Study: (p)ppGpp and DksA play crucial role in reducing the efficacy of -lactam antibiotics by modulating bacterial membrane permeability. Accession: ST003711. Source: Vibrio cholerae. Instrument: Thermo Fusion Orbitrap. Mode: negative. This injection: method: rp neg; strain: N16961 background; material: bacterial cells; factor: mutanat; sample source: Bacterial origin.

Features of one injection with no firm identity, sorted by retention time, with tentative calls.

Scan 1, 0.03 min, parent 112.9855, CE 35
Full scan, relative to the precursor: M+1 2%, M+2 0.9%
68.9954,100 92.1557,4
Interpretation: [M-H]- of C2HF3O2; best candidate, uncertain: Trifluoroacetic acid, O=C(O)C(F)(F)F. Likely class: Carboxylic acids and derivatives.
Possible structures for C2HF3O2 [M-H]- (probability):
- Trifluoroacetic acid, O=C(O)C(F)(F)F 60%
- other 40%
Annotated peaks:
- 68.9954 = CF3- (CO2 lost)

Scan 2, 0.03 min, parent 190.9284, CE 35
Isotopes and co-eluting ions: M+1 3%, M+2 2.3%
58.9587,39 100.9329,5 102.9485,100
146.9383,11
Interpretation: Likely inorganic or metal-containing ion.

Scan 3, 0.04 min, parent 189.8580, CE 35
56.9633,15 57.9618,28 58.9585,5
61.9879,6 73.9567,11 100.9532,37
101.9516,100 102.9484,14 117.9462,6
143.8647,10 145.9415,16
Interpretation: Likely inorganic or metal-containing ion. The spectrum may be mixed.
